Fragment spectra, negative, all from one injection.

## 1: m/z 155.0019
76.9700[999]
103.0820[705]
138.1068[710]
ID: Best ion formula, uncertain: C3H7O5S-. A better scan would help confirm this. It comes off at 583 s. Collision energy 77.

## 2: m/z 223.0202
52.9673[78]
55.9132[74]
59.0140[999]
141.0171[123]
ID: Reads as salt cluster ion (C6H9O6Na2-). Estimated probability 0.97. It comes off at 586 s. Collision energy 77.

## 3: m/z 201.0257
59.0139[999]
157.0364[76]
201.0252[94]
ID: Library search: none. Candidate ion formulas, none certain: C5H13O4S2- 0.13. It comes off at 588 s. Collision energy 77.

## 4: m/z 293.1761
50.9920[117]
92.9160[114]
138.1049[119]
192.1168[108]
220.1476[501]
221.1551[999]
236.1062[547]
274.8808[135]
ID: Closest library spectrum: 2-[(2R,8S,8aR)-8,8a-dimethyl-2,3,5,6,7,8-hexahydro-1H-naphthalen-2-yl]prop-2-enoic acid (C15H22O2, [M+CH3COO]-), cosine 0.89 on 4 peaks; too weak to name it. Candidate ion formulas, none certain: C17H25O4- 0.89. The first would be C15H22O2 as [M+CH3COO]-. It comes off at 583 s. Collision energy 77.

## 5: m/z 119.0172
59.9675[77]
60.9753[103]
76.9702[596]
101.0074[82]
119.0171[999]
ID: Best ion formula, uncertain: C4H7O2S-. Estimated probability 0.51. The spectrum may be mixed. It comes off at 584 s. Collision energy 77.
Annotated peaks: 119.0171: C4H7O2S- (precursor) | 101.0074: C4H5OS- (H2O lost) | 76.9702: CHO2S- (C3H6 lost) | 60.9753: CHOS- (C3H6O lost)

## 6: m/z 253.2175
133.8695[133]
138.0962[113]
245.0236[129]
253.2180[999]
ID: The ion is C16H29O2-. It comes off at 583 s. Collision energy 77.

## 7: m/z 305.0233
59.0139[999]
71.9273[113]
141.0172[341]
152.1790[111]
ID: Reads as salt cluster ion (C8H12O8Na3-). Estimated probability 0.96. It comes off at 590 s. Collision energy 77.

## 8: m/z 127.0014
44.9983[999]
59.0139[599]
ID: Reads as salt cluster ion (C3H4O4Na-). Estimated probability 0.97. It comes off at 586 s. Collision energy 77.

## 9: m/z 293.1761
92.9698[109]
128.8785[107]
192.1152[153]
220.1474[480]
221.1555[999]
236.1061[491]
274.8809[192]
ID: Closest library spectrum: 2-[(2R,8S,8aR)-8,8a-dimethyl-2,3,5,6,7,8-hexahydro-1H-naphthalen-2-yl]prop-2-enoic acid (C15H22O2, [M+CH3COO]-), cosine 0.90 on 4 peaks; too weak to name it. Candidate ion formulas, none certain: C17H25O4- 0.85. It comes off at 587 s. Collision energy 77.

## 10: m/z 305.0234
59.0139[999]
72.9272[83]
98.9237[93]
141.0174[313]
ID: Reads as salt cluster ion (C8H12O8Na3-). A better scan would help confirm this. Estimated probability 0.95. It comes off at 587 s. Collision energy 77.

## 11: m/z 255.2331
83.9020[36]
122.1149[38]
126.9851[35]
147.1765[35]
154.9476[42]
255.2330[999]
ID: The ion is C16H31O2-. It comes off at 590 s. Collision energy 77.

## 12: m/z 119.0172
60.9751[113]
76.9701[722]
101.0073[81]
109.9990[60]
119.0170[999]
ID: Best ion formula, uncertain: C4H7O2S-. Estimated probability 0.51. The spectrum may be mixed. It comes off at 588 s. Collision energy 77.
Annotated peaks: 119.0170: C4H7O2S- (precursor) | 101.0073: C4H5OS- (H2O lost) | 76.9701: CHO2S- (C3H6 lost) | 60.9751: CHOS- (C3H6O lost)

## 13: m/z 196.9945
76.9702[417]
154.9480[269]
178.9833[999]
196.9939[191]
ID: Reads as inorganic or metal-containing ion. A better scan would help confirm this. Estimated probability 0.78. It comes off at 585 s. Collision energy 77.

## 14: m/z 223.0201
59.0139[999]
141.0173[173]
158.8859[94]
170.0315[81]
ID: Reads as salt cluster ion (C6H9O6Na2-). A better scan would help confirm this. Estimated probability 0.95. It comes off at 589 s. Collision energy 77.

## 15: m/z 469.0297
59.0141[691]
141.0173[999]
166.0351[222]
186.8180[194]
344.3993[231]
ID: Reads as salt cluster ion (C12H18O12Na5-). A better scan would help confirm this. Estimated probability 0.90. It comes off at 584 s. Collision energy 77.

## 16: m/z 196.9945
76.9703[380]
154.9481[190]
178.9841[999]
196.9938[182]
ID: Reads as inorganic or metal-containing ion. A better scan would help confirm this. Estimated probability 0.78. It comes off at 589 s. Collision energy 77.

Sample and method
Species: Escherichia coli
MS platform: Thermo Orbitrap Exploris 240
Preparation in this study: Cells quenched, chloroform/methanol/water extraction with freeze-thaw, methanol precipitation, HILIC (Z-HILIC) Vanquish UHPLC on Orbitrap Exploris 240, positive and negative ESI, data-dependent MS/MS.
Strain: clinical isolate
Dose: 4x MIC
Time: 0 h
Material: bacterial cell pellet
Project: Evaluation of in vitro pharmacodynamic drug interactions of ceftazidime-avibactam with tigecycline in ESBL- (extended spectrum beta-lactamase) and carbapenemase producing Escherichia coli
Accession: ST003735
